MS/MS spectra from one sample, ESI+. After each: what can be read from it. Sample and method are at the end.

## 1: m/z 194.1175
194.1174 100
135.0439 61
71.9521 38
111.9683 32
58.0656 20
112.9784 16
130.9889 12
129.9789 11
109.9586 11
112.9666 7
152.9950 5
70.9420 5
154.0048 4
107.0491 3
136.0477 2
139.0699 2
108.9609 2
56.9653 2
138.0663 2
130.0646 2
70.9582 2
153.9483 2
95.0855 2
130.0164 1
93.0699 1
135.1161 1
Likely formula C11H16NO2 ([M]+, ion C11H16NO2+). Retention time: 4.9 min.

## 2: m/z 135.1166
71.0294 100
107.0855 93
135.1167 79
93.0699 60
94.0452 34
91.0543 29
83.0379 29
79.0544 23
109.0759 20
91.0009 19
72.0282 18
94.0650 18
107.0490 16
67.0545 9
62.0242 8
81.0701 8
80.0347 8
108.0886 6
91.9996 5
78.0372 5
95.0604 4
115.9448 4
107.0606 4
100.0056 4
Composition C10H15+; not identified further. Retention time: 4.9 min.

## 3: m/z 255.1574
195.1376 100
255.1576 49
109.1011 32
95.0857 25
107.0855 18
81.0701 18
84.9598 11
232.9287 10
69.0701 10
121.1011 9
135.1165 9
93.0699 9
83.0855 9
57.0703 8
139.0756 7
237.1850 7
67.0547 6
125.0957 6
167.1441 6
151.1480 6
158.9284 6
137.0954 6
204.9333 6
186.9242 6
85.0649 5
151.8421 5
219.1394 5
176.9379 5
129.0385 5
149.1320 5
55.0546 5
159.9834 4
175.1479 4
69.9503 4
Likely formula C14H22O4 ([M+H]+, ion C14H23O4+). Retention time: 4.9 min.
Peak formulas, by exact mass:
  255.1576: C14H23O4+ precursor
  195.1376: C12H19O2+ (C2H4O2 lost)
  175.1479: C13H19+ (CH4O4 lost)
  151.1480: C11H19+
  149.1320: C11H17+
  139.0756: C8H11O2+
  137.0954: C9H13O+
  135.1165: C10H15+
  125.0957: C8H13O+
  121.1011: C9H13+
  109.1011: C8H13+
  107.0855: C8H11+
  95.0857: C7H11+
  93.0699: C7H9+
  85.0649: C5H9O+
  83.0855: C6H11+
  81.0701: C6H9+
  69.0701: C5H9+
  67.0547: C5H7+
  57.0703: C4H9+
  55.0546: C4H7+

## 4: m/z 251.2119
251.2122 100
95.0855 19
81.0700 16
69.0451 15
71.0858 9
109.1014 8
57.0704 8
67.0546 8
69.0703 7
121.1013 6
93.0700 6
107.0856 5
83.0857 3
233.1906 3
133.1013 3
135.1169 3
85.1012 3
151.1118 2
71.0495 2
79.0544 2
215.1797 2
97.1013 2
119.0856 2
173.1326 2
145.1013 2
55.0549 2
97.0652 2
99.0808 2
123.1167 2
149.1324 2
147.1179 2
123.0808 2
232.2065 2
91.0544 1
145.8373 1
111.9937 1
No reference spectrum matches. Candidate ion formulas, none certain: C15H27N2O+ (score 0.71, explains 93%). If right, neutral C15H26N2O, [M+H]+. Assuming C15H27N2O+: assigned ions: 173.1326 C13H17+, 151.1118 C10H15O+, 149.1324 C11H17+, 135.1169 C10H15+, 133.1013 C10H13+, 123.1167 C9H15+, 123.0808 C8H11O+, 121.1013 C9H13+, 119.0856 C9H11+, 109.1014 C8H13+, 107.0856 C8H11+, 99.0808 C6H11O+, 97.1013 C7H13+, 97.0652 C6H9O+, 95.0855 C7H11+, 93.0700 C7H9+, 91.0544 C7H7+, 85.1012 C6H13+, 83.0857 C6H11+, 81.0700 C6H9+, 79.0544 C6H7+, 71.0858 C5H11+, 69.0703 C5H9+, 69.0451 C3H5N2+, 67.0546 C5H7+, 57.0704 C4H9+, 55.0549 C4H7+. Retention time: 4.9 min.

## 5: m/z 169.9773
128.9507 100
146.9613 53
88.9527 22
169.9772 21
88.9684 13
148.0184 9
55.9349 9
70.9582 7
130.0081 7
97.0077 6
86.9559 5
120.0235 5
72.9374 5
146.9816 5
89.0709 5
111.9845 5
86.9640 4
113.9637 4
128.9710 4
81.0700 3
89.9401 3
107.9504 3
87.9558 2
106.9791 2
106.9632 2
Reads as inorganic or metal-containing ion. Retention time: 4.8 min.

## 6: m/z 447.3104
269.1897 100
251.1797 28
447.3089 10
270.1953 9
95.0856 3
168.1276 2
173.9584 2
Likely formula C27H42O5 ([M+H]+, ion C27H43O5+). Retention time: 4.8 min.
Peak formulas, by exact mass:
  447.3089: C27H43O5+ precursor
  269.1897: C19H25O+

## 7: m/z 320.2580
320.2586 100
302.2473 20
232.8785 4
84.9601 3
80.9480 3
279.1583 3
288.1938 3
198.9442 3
Ion formula probably C20H34NO2+. Retention time: 4.9 min.
Peak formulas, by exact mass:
  320.2586: C20H34NO2+ precursor
  302.2473: C20H32NO+ (H2O lost)

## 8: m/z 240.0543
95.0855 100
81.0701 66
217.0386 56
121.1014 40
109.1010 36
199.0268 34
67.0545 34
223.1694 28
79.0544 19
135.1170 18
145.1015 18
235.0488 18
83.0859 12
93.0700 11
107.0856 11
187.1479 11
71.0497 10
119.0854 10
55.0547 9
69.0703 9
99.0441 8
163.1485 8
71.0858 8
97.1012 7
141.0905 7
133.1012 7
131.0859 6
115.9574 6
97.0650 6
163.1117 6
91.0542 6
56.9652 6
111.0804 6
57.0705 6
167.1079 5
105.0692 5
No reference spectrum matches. Formula: undetermined. Small ions: 111.0804 C7H11O+, 107.0856 C8H11+, 99.0441 C5H7O2+, 97.0650 C6H9O+, 95.0855 C7H11+, 93.0700 C7H9+, 91.0542 C7H7+, 83.0859 C6H11+, 81.0701 C6H9+, 79.0544 C6H7+, 71.0858 C5H11+, 71.0497 C4H7O+, 69.0703 C5H9+, 67.0545 C5H7+, 57.0705 C4H9+, 55.0547 C4H7+. Retention time: 4.8 min.

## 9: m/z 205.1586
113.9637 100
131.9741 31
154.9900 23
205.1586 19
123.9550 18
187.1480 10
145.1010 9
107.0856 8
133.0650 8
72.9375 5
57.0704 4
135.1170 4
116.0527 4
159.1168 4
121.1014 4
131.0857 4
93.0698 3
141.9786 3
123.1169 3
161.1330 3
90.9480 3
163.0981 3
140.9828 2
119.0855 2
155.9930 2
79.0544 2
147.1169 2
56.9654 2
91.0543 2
Composition C14H21O+; not identified further. Much of the strong signal is not assigned to this ion. Retention time: 4.9 min.

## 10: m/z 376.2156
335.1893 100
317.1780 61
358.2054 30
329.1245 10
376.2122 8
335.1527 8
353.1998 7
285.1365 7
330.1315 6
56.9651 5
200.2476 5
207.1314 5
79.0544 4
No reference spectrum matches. Candidate ion formulas, none certain: C18H34NO5S+ (score 0.39, explains 56%). Mass differences fit H2O to 358.2054. Retention time: 4.8 min.

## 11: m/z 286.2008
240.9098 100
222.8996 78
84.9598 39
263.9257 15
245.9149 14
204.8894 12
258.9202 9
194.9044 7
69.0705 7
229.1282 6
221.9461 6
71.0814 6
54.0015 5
Reads as inorganic or metal-containing ion. Retention time: 4.9 min.

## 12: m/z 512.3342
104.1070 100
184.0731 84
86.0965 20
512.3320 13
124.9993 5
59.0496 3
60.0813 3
Tentatively the lipid LPC 16:0;O (C24H50NO8P, [M+H]+). Retention time: 4.8 min.
Peak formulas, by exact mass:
  512.3320: C24H51NO8P+ precursor
  184.0731: C5H15NO4P+
  124.9993: C2H6O4P+
  104.1070: C5H14NO+
  86.0965: C5H12N+

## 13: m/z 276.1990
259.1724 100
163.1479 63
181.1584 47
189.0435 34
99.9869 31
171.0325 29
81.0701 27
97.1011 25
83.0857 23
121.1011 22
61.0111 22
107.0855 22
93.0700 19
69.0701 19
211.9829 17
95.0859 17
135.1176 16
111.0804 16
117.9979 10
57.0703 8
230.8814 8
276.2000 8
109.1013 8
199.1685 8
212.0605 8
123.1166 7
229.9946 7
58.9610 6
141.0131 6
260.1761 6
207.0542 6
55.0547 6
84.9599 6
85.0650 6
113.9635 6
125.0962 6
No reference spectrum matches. Candidate ion formulas, none certain: C14H30NO2S+ (score 0.74, explains 72%). If right, neutral C14H29NO2S, [M+H]+. Assuming C14H30NO2S+: fragments: 259.1724 C14H27O2S+, 199.1685 C12H23O2+, 181.1584 C12H21O+, 163.1479 C12H19+, 135.1176 C10H15+, 125.0962 C8H13O+, 123.1166 C9H15+, 121.1011 C9H13+, 111.0804 C7H11O+, 109.1013 C8H13+, 107.0855 C8H11+, 97.1011 C7H13+, 95.0859 C7H11+, 93.0700 C7H9+, 85.0650 C5H9O+, 83.0857 C6H11+, 81.0701 C6H9+, 69.0701 C5H9+, 61.0111 C2H5S+, 57.0703 C4H9+, 55.0547 C4H7+. Mass differences fit NH3 to 259.1724. Retention time: 4.8 min.

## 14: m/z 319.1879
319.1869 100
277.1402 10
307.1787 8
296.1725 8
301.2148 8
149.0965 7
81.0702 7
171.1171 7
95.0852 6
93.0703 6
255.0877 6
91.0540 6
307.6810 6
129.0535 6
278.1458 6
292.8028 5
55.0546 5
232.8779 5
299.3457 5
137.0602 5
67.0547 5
Ion formula probably C17H28NaO4+. Retention time: 4.8 min.
Peak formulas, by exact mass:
  319.1869: C17H28NaO4+ precursor
  277.1402: C14H22NaO4+ (C3H6 lost)
  171.1171: C13H15+
  149.0965: C10H13O+
  137.0602: C8H9O2+
  95.0852: C7H11+
  93.0703: C7H9+
  91.0540: C7H7+
  81.0702: C6H9+
  67.0547: C5H7+
  55.0546: C4H7+

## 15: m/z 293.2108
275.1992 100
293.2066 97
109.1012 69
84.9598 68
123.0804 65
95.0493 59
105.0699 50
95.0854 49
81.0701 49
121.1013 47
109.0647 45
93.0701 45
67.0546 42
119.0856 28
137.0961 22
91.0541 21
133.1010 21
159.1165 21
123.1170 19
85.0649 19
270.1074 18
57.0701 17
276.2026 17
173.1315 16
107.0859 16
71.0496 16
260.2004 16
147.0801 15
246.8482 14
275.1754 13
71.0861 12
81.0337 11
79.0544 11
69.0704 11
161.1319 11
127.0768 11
Likely formula C18H28O3 ([M+H]+, ion C18H29O3+). Retention time: 4.8 min.
Peak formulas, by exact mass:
  161.1319: C12H17+
  159.1165: C12H15+
  147.0801: C10H11O+
  137.0961: C9H13O+
  133.1010: C10H13+
  123.1170: C9H15+
  123.0804: C8H11O+
  121.1013: C9H13+
  119.0856: C9H11+
  109.1012: C8H13+
  109.0647: C7H9O+
  107.0859: C8H11+
  105.0699: C8H9+
  95.0854: C7H11+
  95.0493: C6H7O+
  93.0701: C7H9+
  91.0541: C7H7+
  85.0649: C5H9O+
  81.0701: C6H9+
  81.0337: C5H5O+
  79.0544: C6H7+
  71.0861: C5H11+
  71.0496: C4H7O+
  69.0704: C5H9+
  67.0546: C5H7+
  57.0701: C4H9+

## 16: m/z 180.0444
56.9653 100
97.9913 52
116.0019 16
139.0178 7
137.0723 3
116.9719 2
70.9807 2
Reads as calcium adduct ion (CaC6H10N3O+). Retention time: 4.9 min.

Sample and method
Sample origin: Mus musculus
Instrument: Q Exactive
Method: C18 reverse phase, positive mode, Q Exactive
Material: serum
Extract: methanol-water (4:1)
Treatment: control (no sleep deprivation)
Health: healthy
Strain: C57BL/6N
Data set: ONR Primary - plasma
Accession: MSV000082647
